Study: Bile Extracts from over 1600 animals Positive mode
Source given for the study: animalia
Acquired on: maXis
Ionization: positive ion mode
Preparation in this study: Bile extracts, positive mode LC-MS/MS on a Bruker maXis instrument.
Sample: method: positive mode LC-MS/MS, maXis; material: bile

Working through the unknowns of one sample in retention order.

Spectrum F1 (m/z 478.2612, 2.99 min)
126.024 (60), 131.091 (22), 145.105 (22, C8H17S+), 147.121 (42, C8H19S+), 157.102 (100, C12H13+), 159.118 (38, C12H15+), 171.115 (35), 183.114 (28), 189.131 (28, C10H21OS+), 208.065 (59, C7H14NO4S+), 229.154 (20), 317.218 (24), 353.249 (23), 460.245 (39)
Identity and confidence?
C26H40NO5S+; most likely C26H43NO7S as [M+H-2H2O]+. No structure assigned. Likely class: Steroids and steroid derivatives.

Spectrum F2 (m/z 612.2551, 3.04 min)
126.023 (83, C2H8NO3S+), 197.130 (37), 208.063 (87, C7H14NO4S+), 211.147 (29, C16H19+), 213.161 (23), 227.140 (34), 317.231 (30), 335.235 (100, C24H31O+), 336.238 (30), 353.244 (49), 371.259 (24), 460.249 (95), 478.263 (75), 479.271 (26, C23H43O8S+)
Annotation?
Tentative composition C26H46NO11S2+. This ion alone may not settle the call.

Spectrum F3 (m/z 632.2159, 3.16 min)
148.005 (100, C2H7NNaO3S+), 460.255 (11), 482.230 (20), 500.251 (11), 516.234 (16), 517.243 (10), 518.252 (21), 534.248 (41, C26H41NNaO7S+ (H2O4S lost)), 536.265 (44, C26H43NNaO7S+ (O4S lost)), 537.263 (10, C26H42NaO10+ (HNOS2 lost)), 550.203 (9), 551.222 (8), 552.245 (37), 553.259 (11, C26H42NaO11+ (HNS2 lost))
What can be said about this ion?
Tentative composition C26H43NNaO11S2+. Likely class: Steroids and steroid derivatives. This ion alone may not settle the call.

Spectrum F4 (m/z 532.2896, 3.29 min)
126.023 (56, C2H8NO3S+), 197.132 (24, C15H17+), 199.145 (26), 208.063 (46, C7H14NO4S+), 209.133 (24, C16H17+), 225.163 (22, C17H21+), 227.145 (40), 235.151 (25, C15H23S+), 253.162 (31, C15H25OS+), 317.224 (48, C24H29+), 335.234 (100), 336.242 (23), 353.243 (39), 460.254 (44, C26H38NO4S+ (H8O4 lost))
Which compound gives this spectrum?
C26H46NO8S+; most likely C26H45NO8S as [M+H]+. No structure assigned. Likely class: Steroids and steroid derivatives.

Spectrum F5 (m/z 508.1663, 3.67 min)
123.116 (8, C9H15+), 126.022 (24, C2H8NO3S+), 139.115 (11), 165.093 (92, C10H13O2+), 175.111 (6, C12H15O+), 201.128 (7, C14H17O+), 208.063 (10, C7H14NO4S+), 245.047 (100), 246.051 (16), 247.035 (7), 264.120 (16), 276.121 (9), 285.081 (9), 303.206 (6)
What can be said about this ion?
C21H34NO9S2+; most likely C21H33NO9S2 as [M+H]+. No structure assigned. This scan alone may not settle the call.
Possible structures for C21H33NO9S2 [M+H]+ (probability): 0.12 Cc1c(C)c2c(c(C)c1OS(=O)(=O)O)CCC(C)(CCCC(C)C(=O)NCCS(=O)(=O)O)O2 (in silico); 0.88 not listed

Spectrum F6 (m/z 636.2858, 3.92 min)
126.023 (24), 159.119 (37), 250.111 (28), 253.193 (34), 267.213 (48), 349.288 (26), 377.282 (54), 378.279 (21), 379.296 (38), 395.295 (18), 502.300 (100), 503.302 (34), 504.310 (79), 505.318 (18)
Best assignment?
No annotation.

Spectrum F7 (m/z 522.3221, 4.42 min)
109.104 (24), 126.022 (41, C2H8NO3S+), 145.104 (32, C8H17S+), 159.118 (63), 161.132 (51, C12H17+), 173.133 (53, C13H17+), 175.151 (25, C10H23S+), 199.148 (29, C15H19+), 217.159 (29, C15H21O+), 245.051 (24), 253.193 (30, C19H25+), 379.301 (48), 504.311 (100, C29H46NO4S+ (H2O lost)), 505.311 (29)
Annotation?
C29H48NO5S+; most likely C29H51NO7S as [M+H-2H2O]+. No structure assigned. Likely class: Steroids and steroid derivatives. This scan alone may not settle the call.

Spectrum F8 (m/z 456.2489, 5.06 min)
114.068 (8), 123.082 (13), 147.049 (5), 149.089 (11), 151.051 (8, C7H7N2O2+), 151.077 (100, C9H11O2+), 152.078 (14), 164.120 (7), 179.071 (71, C10H11O3+), 180.077 (11), 286.120 (9), 301.143 (39, C18H21O4+), 302.145 (11), 343.191 (27, C21H27O4+)
Which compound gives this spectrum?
Tentative composition C25H34N3O5+.

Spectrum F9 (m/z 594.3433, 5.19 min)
148.005 (100, C2H7NNaO3S+), 149.998 (5, C5H5NNaOS+), 197.080 (5), 394.199 (4), 415.268 (5), 415.317 (6, C25H44NaO3+), 540.308 (37), 541.310 (14), 542.321 (7), 558.312 (11), 559.293 (6), 571.243 (11), 572.273 (6), 576.334 (12, C30H51NNaO6S+ (H2O lost))
What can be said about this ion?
Tentative composition C30H53NNaO7S+.

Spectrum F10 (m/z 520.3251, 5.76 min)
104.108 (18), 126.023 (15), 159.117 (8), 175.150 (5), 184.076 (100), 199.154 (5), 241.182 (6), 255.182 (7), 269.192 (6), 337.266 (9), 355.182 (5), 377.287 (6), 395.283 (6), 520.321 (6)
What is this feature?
Small ions: 159.117 C12H15+, 104.108 C5H14NO+. Commonly read as 104.108 (choline), though other structures fit.

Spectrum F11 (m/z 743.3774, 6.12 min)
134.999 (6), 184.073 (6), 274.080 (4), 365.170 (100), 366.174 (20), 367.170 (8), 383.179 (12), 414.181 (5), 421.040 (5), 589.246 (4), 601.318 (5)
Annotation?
Unknown.

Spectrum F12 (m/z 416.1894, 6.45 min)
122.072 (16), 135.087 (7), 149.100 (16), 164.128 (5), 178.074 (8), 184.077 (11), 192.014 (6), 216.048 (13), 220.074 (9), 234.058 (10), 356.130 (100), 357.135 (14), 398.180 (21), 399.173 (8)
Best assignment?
Neutral losses: H2O to 398.180. Small ions: 164.128 C7H18NO3+.

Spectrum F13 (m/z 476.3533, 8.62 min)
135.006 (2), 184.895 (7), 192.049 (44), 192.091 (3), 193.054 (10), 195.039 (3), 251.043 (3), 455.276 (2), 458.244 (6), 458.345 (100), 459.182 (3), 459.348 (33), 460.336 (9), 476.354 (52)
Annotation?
Tentative composition C30H47NNaO2+. This ion alone may not settle the call.

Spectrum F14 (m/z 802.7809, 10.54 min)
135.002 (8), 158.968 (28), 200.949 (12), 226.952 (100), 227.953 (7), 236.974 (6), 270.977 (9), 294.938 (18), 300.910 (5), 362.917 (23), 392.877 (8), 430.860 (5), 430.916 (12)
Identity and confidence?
Reads as salt cluster ion (C9H13O20Cl2Na11K+).
